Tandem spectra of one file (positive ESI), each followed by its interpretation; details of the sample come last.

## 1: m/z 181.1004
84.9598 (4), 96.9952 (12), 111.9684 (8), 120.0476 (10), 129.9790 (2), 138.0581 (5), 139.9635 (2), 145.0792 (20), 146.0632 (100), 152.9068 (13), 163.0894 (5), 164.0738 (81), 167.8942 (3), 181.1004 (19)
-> Ion C6H17N2O2S+, likely [M+H]+ of C6H16N2O2S; structure open. RT = 0.6 min.
Peaks: 120.0476 C4H10NOS+ (C2H7NO lost); 138.0581 C4H12NO2S+ (C2H5N lost); 145.0792 C6H13N2S+ (2 H2O lost); 146.0632 C6H12NOS+ (H2O + NH3 lost); 163.0894 C6H15N2OS+ (H2O lost); 164.0738 C6H14NO2S+ (NH3 lost); 181.1004 precursor

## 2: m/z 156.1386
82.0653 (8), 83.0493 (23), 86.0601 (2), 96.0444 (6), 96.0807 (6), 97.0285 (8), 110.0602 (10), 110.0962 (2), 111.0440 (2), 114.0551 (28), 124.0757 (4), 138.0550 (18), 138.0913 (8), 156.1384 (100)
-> Ion C9H18NO+, likely [M+H]+ of C9H17NO; structure open. RT = 1.0 min

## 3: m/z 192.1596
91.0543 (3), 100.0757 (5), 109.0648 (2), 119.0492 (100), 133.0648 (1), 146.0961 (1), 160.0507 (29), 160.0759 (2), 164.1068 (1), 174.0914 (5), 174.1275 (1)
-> Tentative composition C9H22NO3+. Much of the strong signal is not assigned to this ion. RT = 3.0 min

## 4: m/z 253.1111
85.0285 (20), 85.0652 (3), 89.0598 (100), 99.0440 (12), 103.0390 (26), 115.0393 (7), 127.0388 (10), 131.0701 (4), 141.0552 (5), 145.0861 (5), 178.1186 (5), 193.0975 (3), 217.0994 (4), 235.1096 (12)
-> Low-mass fragments fit 145.0861 C7H13O3+, 103.0390 C4H7O3+, 89.0598 C4H9O2+. Possible markers: 89.0598 (polyethylene glycol unit). Ranked ion formulas (unconfirmed): C10H21O5S+, score 0.26. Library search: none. RT = 1.0 min

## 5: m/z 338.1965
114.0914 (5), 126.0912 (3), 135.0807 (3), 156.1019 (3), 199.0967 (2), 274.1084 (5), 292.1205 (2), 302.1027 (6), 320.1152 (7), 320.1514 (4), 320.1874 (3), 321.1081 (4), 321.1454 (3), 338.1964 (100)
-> Tentative composition C18H28NO5+. Another ion of the same compound would help confirm this. RT = 2.7 min

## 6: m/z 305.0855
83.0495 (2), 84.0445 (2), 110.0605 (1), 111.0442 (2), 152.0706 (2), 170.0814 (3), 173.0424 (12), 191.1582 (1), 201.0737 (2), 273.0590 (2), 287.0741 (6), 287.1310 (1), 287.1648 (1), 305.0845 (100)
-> Mass differences fit H2O to 287.0741, CH4O to 273.0590, C5H8O4 to 173.0424. Low-mass fragments fit 170.0814 C8H12NO3+, 152.0706 C8H10NO2+, 111.0442 C6H7O2+, 110.0605 C6H8NO+, 84.0445 C4H6NO+, 83.0495 C5H7O+. Formula: undetermined. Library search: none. RT = 0.7 min

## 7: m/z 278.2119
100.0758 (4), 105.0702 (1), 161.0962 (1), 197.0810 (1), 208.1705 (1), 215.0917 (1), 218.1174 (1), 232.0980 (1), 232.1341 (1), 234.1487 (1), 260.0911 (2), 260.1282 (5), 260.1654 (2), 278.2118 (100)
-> Tentative composition C17H28NO2+. Another ion of the same compound would help confirm this. RT = 3.7 min

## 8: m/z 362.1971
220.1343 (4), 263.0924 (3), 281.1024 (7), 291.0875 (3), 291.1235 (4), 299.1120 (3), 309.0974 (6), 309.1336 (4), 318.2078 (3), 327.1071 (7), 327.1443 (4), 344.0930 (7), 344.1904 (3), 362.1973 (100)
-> Mass differences fit CO2 to 318.2078. Formula: undetermined. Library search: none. RT = 3.5 min

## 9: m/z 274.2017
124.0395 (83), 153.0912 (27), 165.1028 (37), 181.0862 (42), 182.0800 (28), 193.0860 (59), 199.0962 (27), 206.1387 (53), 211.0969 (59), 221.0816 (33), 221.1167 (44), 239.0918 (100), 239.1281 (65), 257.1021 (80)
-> Tentative composition C14H28NO4+. This spectrum alone may not be enough to confirm it. RT = 3.7 min

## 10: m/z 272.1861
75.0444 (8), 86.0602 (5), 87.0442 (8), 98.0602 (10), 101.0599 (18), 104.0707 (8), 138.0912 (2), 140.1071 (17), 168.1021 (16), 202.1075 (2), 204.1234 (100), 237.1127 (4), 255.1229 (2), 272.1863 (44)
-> Tentative composition C14H26NO4+. RT = 3.5 min.
Peaks: 75.0444 C3H7O2+; 86.0602 C4H8NO+; 87.0442 C4H7O2+; 98.0602 C5H8NO+; 101.0599 C5H9O2+; 104.0707 C4H10NO2+; 140.1071 C8H14NO+; 168.1021 C9H14NO2+; 204.1234 C9H18NO4+ (C5H8 lost); 272.1863 precursor

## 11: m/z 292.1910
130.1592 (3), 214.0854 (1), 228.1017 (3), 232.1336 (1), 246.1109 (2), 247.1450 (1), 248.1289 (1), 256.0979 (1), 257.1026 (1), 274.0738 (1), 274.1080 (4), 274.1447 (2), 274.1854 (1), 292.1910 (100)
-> Tentative composition C17H26NO3+. RT = 3.2 min

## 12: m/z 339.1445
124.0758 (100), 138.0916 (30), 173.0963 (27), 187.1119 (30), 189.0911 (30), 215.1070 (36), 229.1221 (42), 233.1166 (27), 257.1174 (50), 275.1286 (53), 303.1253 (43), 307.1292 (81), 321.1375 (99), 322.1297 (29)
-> Mass differences fit CH2O2 + H2O to 275.1286. Low-mass fragments fit 138.0916 C8H12NO+, 124.0758 C7H10NO+. Formula: undetermined. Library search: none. RT = 4.0 min

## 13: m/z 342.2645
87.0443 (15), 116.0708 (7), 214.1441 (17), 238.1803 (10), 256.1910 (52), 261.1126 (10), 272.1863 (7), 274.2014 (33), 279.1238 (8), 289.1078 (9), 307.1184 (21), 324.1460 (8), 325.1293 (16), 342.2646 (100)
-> Tentative composition C19H36NO4+. RT = 3.8 min.
Peaks: 87.0443 C4H7O2+; 116.0708 C5H10NO2+; 214.1441 C11H20NO3+; 238.1803 C14H24NO2+; 256.1910 C14H26NO3+ (C5H10O lost); 272.1863 C14H26NO4+ (C5H10 lost); 274.2014 C14H28NO4+ (C5H8 lost); 342.2646 precursor

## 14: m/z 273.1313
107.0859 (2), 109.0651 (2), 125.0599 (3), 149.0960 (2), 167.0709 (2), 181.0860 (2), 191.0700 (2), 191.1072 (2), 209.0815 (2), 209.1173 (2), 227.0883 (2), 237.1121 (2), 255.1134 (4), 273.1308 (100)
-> Ion C11H22NaO6+, likely [M+Na]+ of C11H22O6; structure open. Another ion of the same compound would help confirm this. RT = 3.6 min.
Peaks: 107.0859 C8H11+; 109.0651 C7H9O+; 125.0599 C7H9O2+; 149.0960 C10H13O+; 167.0709 C9H11O3+; 181.0860 C10H13O3+ (CH9NaO3 lost); 227.0883 C9H16NaO5+ (C2H6O lost); 273.1308 precursor

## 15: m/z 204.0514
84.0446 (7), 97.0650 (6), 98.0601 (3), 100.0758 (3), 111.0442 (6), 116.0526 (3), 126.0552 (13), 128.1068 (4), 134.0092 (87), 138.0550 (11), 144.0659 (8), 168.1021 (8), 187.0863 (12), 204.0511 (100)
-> Low-mass fragments fit 144.0659 C6H10NO3+, 138.0550 C7H8NO2+, 126.0552 C6H8NO2+, 84.0446 C4H6NO+. Ranked ion formulas (unconfirmed): C8H14NOS2+, score 0.15. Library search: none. RT = 1.0 min

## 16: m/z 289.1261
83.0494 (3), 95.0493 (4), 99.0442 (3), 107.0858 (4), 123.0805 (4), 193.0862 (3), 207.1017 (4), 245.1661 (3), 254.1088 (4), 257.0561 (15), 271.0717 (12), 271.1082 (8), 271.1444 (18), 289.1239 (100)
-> Composition C11H22NaO7+; not identified further. Another ion of the same compound would help confirm this. RT = 3.4 min

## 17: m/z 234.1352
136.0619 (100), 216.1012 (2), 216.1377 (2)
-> Ion C11H16N5O+, likely [M+H]+ of C11H15N5O; structure open. Class: Imidazopyrimidines. RT = 3.0 min.
Peaks: 136.0619 C5H6N5+ (C6H10O lost)
Structure candidates for C11H15N5O [M+H]+, most likely first: [(1R,3S)-3-(6-aminopurin-9-yl)cyclopentyl]methanol, Nc1ncnc2c1ncn2C1CCC(CO)C1, p=18%; something else, p=82%

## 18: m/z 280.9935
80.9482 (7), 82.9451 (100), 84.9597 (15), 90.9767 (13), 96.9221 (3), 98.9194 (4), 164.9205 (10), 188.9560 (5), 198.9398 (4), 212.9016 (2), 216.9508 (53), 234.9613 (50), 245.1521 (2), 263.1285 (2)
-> Likely inorganic or metal-containing ion. RT = 0.6 min

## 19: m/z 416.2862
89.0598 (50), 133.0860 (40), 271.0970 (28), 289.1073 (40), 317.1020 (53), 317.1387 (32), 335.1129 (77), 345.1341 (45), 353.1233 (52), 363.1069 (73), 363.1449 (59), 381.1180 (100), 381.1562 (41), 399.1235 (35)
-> Tentative composition C18H42NO9+. Much of the strong signal is not assigned to this ion. RT = 3.6 min

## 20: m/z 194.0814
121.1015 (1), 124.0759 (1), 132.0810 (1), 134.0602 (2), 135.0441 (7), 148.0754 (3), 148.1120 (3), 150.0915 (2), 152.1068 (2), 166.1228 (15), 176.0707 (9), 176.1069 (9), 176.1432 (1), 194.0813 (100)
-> Composition C10H12NO3+; not identified further. RT = 3.1 min

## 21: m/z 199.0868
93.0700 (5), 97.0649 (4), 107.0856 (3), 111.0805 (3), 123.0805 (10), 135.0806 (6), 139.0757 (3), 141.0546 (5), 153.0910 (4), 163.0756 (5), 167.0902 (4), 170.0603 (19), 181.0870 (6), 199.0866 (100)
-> Ion C12H11N2O+, likely [M+H]+ of C12H10N2O; structure open. RT = 3.2 min

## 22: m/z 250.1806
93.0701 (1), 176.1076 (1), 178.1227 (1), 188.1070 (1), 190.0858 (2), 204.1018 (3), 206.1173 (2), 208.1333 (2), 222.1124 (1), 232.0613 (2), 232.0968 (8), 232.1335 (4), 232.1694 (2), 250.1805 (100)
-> Tentative composition C15H24NO2+. RT = 3.4 min

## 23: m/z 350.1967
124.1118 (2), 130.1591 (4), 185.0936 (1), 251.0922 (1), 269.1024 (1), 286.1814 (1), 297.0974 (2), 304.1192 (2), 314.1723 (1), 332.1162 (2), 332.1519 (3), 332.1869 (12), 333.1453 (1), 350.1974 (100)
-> Tentative composition C19H28NO5+. RT = 3.1 min.
Peaks: 124.1118 C8H14N+; 130.1591 C8H20N+; 251.0922 C13H15O5+ (C6H13N lost); 286.1814 C18H24NO2+ (CH2O2 + H2O lost); 332.1869 C19H26NO4+ (H2O lost); 350.1974 precursor

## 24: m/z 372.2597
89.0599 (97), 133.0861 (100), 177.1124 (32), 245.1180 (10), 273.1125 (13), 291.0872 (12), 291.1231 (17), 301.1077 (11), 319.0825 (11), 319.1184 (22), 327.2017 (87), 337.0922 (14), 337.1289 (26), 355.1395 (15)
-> Ion C16H38NO8+, likely [M+NH4]+ of C16H34O8; structure open. Class: Organooxygen compounds. A better scan would help confirm this. RT = 3.3 min.
Peaks: 89.0599 C4H9O2+; 133.0861 C6H13O3+; 177.1124 C8H17O4+; 327.2017 C14H31O8+ (C2H7N lost)
Structure candidates for C16H34O8 [M+NH4]+, most likely first: CCOCCOCCOCCOCCOCCOCCOCCO, p=30%; CCC(O)COCCOCCOCCOCCOCCOCCO, p=4%; something else, p=66%

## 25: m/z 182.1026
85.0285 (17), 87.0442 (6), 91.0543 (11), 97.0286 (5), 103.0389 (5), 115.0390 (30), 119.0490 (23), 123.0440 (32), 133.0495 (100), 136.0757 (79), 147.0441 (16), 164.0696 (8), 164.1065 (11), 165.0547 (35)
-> Ion C6H16NO5+, likely [M+NH4]+ of C6H12O5; structure open. RT = 0.9 min

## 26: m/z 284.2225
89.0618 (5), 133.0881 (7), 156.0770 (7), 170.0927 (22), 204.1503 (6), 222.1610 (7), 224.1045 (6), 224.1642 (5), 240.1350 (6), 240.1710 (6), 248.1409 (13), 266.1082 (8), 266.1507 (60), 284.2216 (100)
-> Formula: undetermined. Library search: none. RT = 3.6 min

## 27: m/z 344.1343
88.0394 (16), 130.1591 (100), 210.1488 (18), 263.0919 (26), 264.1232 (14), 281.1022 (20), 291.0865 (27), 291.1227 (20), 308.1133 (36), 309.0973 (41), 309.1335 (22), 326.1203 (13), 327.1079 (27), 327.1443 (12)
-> Composition C15H22NO8+; not identified further. RT = 3.1 min.
Peaks: 88.0394 C3H6NO2+; 210.1488 C12H20NO2+; 263.0919 C14H15O5+ (CH7NO3 lost); 264.1232 C14H18NO4+ (CH4O4 lost); 281.1022 C14H17O6+ (CH5NO2 lost); 291.0865 C15H15O6+ (2 H2O + NH3 lost); 308.1133 C15H18NO6+ (2 H2O lost); 309.0973 C15H17O7+ (H2O + NH3 lost); 327.1079 C15H19O8+ (NH3 lost)

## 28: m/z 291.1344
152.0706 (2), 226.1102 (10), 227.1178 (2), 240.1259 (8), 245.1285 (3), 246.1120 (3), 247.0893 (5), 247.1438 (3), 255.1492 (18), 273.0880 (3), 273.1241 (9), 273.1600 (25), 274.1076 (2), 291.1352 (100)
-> Tentative composition C15H19N2O4+. RT = 2.7 min

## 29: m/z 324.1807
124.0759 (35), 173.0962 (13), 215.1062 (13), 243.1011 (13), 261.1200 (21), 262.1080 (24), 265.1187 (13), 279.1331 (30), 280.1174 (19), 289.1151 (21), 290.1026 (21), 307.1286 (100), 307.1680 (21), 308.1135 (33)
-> Tentative composition C17H26NO5+. Another ion of the same compound would help confirm this. Much of the strong signal is not assigned to this ion. RT = 3.0 min

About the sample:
Source given for the study: environmental samples
Mass spectrometer: Q Exactive
Preparation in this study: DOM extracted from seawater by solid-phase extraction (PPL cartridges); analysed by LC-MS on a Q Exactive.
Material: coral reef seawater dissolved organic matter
Method: Q Exactive LC-MS
Extract: solid-phase extraction (PPL)
Setting: coral reef
Study: DOM - Curacao Coral Reef
